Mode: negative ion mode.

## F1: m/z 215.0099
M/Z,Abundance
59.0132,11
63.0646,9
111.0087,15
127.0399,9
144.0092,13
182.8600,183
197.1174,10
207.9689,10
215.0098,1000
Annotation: Reads as inorganic or metal-containing ion. Confidence 0.80. RT 1298 s. Collision energy 30.

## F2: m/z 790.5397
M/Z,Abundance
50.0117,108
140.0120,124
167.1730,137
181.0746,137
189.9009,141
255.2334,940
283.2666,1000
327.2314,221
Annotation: Ion formula C45H77NO8P-; adduct and structure open. Confidence 0.99. RT 1293 s. Collision energy 30.

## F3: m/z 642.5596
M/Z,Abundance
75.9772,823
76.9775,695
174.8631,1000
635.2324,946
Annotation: Reads as inorganic or metal-containing ion. Confidence 0.65. RT 1308 s. Collision energy 30.

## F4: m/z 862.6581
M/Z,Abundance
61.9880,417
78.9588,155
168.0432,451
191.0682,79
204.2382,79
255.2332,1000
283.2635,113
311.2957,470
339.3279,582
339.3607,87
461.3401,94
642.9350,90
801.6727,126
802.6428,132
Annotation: Tentative composition C47H93NO10P-. Likely class: Glycerophospholipids. Confidence 0.76. RT 1295 s. Collision energy 30.

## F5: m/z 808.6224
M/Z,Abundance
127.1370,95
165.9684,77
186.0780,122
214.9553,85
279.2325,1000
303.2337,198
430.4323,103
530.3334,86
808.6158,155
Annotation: Tentative composition C47H87NO7P-. Confidence 0.71. RT 1304 s. Collision energy 30.

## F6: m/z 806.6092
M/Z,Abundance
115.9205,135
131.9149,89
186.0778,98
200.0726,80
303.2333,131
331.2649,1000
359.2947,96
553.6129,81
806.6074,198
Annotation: Tentatively the lipid PE O-42:5 (C47H86NO7P, [M-H]-). A better scan would help confirm this. Confidence 0.55. RT 1292 s. Collision energy 30.

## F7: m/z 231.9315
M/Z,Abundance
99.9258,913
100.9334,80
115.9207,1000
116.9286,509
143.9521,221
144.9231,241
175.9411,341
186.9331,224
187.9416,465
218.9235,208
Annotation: Reads as inorganic or metal-containing ion. Confidence 0.80. RT 1303 s. Collision energy 30.

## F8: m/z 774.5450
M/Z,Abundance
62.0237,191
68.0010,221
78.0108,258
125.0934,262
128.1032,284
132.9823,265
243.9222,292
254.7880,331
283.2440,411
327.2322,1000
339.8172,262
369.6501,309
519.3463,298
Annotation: Ion C45H77NO7P-, likely [M-H]- of C45H78NO7P; structure open. Much of the strong signal is not assigned to this ion. RT 1282 s. Collision energy 30.

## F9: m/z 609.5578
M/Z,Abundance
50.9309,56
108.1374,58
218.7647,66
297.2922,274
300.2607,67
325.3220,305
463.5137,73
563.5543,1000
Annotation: Ion formula C37H73N2O4-; adduct and structure open. RT 1283 s. Collision energy 30.

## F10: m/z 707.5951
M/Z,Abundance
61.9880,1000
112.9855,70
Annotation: Candidate ion formulas, none certain: C42H79N2O6- 0.33. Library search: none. RT 1288 s. Collision energy 30.

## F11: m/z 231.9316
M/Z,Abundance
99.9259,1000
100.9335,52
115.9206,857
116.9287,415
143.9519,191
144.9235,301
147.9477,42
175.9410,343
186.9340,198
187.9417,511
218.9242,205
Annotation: Reads as inorganic or metal-containing ion. Confidence 0.80. RT 1292 s. Collision energy 30.

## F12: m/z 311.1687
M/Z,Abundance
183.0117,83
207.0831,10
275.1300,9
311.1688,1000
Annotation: Ion C17H27O3S-, likely [M-H]- of C17H28O3S; structure open. Confidence 0.89. RT 1301 s. Collision energy 30.
Candidates for C17H28O3S [M-H]-, with the chance of each: 0.25 C11-LAS, CCCCCCC(CCCC)c1ccc(S(=O)(=O)O)cc1; 0.13 4-undecan-3-ylbenzenesulfonic acid, CCCCCCCCC(CC)c1ccc(S(=O)(=O)O)cc1; 0.06 4-undecylbenzenesulfonic acid, CCCCCCCCCCCc1ccc(S(=O)(=O)O)cc1; 0.56 not listed

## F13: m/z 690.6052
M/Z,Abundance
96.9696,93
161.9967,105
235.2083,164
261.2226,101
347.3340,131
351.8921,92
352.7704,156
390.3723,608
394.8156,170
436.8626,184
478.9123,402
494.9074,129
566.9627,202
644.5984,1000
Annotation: Precursor loses CH2O2 to 644.5984. Ion formula C43H80NO5-; adduct and structure open. The spectrum may be mixed. RT 1289 s. Collision energy 30.

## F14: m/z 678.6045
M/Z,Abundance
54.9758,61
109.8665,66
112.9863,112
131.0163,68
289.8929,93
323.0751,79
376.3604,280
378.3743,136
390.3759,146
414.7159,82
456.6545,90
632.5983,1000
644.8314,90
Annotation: Precursor loses CH2O2 to 632.5983. Ion formula C42H80NO5-; adduct and structure open. A better scan would help confirm this. Confidence 0.97. RT 1309 s. Collision energy 30.

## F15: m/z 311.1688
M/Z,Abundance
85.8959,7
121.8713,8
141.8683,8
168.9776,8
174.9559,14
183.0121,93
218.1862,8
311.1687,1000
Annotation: Tentatively C11-LAS, CCCCCCC(CCCC)c1ccc(S(=O)(=O)O)cc1 or a related isomer (C17H28O3S, [M-H]-). Confidence 0.61. RT 1312 s. Collision energy 30.
Candidates for C17H28O3S [M-H]-, with the chance of each: 0.23 C11-LAS, CCCCCCC(CCCC)c1ccc(S(=O)(=O)O)cc1; 0.08 4-undecan-3-ylbenzenesulfonic acid, CCCCCCCCC(CC)c1ccc(S(=O)(=O)O)cc1; 0.04 4-undecylbenzenesulfonic acid, CCCCCCCCCCCc1ccc(S(=O)(=O)O)cc1; 0.65 not listed

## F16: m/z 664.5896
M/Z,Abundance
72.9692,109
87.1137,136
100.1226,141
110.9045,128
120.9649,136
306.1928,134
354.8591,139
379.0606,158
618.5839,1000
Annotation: Reads as inorganic or metal-containing ion. Confidence 0.65. RT 1285 s. Collision energy 30.

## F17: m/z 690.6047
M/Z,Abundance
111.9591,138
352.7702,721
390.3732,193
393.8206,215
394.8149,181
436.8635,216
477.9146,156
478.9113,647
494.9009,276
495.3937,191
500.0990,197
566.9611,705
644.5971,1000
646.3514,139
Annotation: Ion formula C43H80NO5-; adduct and structure open. Much of the strong signal is not assigned to this ion. The spectrum may be mixed. RT 1310 s. Collision energy 30.

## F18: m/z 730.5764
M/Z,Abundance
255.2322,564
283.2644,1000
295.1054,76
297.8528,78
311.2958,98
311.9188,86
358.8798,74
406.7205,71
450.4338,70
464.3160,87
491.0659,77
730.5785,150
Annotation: Ion C41H81NO7P-, likely [M-H]- of C41H82NO7P; structure open. Confidence 0.91. RT 1305 s. Collision energy 30.

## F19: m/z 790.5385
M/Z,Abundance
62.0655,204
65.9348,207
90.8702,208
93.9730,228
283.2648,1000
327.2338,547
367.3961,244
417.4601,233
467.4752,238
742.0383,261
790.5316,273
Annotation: Tentatively the lipid PE 40:6 (C45H78NO8P, [M-H]-). Confidence 0.61. RT 1304 s. Collision energy 30.

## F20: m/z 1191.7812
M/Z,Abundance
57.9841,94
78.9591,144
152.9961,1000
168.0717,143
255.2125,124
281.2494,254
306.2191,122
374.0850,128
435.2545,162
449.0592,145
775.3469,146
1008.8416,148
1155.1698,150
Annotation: Tentative composition C63H117O16P2-. A better scan would help confirm this. Confidence 0.71. RT 1282 s. Collision energy 30.
Candidates for C63H118O16P2 [M-H]-, with the chance of each: 0.10 CCCCCCCCC=CCCCCCCCC(=O)OCC(O)COP(=O)(O)OCC(O)COP(=O)(O)OCC(COC(=O)CCCCCCCC=CCCCCCCCC)OC(=O)CCCCCCCC=CCCCCCCCC; 0.90 not listed

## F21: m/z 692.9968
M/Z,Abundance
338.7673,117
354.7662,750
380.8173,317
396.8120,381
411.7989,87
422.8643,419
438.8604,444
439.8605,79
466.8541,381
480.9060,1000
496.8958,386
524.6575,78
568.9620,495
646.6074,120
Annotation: Reads as inorganic or metal-containing ion. Confidence 0.80. RT 1290 s. Collision energy 30.

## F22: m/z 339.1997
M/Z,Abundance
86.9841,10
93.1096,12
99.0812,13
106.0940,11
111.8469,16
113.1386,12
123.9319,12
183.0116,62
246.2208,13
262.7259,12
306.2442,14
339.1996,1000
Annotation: Candidate ion formulas, none certain: C19H31O3S- 0.12. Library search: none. RT 1279 s. Collision energy 30.

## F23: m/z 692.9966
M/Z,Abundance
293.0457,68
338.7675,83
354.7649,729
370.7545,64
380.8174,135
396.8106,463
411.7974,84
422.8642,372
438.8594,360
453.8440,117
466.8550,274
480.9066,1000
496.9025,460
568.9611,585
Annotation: Reads as inorganic or metal-containing ion. Confidence 0.80. RT 1311 s. Collision energy 30.

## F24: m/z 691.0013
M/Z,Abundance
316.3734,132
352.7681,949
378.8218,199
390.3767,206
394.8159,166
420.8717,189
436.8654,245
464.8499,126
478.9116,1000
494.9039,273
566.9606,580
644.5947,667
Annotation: Reads as inorganic or metal-containing ion. Confidence 0.80. The spectrum may be mixed. RT 1309 s. Collision energy 30.

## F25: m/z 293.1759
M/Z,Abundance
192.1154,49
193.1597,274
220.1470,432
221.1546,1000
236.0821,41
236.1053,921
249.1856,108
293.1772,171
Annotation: Precursor loses CO2 to 249.1856. [M-H]- of C17H26O4; probably CC(C)(C)C1=CC(O)(CCC(=O)O)C=C(C(C)(C)C)C1=O or a near isomer. Confidence 0.82. RT 1295 s. Collision energy 30.
Candidates for C17H26O4 [M-H]-, with the chance of each: 0.46 CC(C)(C)C1=CC(O)(CCC(=O)O)C=C(C(C)(C)C)C1=O; 0.54 not listed

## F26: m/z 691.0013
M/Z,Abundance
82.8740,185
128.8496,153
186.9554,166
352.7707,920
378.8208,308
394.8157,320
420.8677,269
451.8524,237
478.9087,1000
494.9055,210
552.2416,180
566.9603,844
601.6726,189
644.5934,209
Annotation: Reads as inorganic or metal-containing ion. Confidence 0.80. RT 1287 s. Collision energy 30.

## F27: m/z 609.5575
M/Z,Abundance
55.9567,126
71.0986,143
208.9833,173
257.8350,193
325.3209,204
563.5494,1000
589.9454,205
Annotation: Ion formula C37H73N2O4-; adduct and structure open. RT 1303 s. Collision energy 30.

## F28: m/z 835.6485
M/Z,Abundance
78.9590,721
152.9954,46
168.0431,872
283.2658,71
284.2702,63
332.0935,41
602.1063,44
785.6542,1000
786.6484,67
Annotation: Tentative composition C46H93ClN2O6P-. Confidence 0.59. RT 1287 s. Collision energy 30.

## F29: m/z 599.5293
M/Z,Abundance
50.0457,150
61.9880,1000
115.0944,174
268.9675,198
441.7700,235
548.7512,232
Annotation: Reads as inorganic or metal-containing ion. Confidence 0.65. RT 1284 s. Collision energy 30.

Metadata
Instrument: Thermo Q Exactive Orbitrap
Preparation in this study: Heart tissue (15 mg) extracted with 90% isopropanol, dried, reconstituted in acetonitrile/isopropanol/water with Splash Lipidomix standards. C18 reversed-phase UHPLC, Q Exactive Orbitrap, data-dependent MS/MS, positive and negative mode in separate runs.
Run type: pooled QC
Method: negative mode
This injection: genotype: WT; sample source: Heart; chromatography: Reversed phase; Imtakt Cadenza CD-C18 (150 x 2.1mm, 3um)
Data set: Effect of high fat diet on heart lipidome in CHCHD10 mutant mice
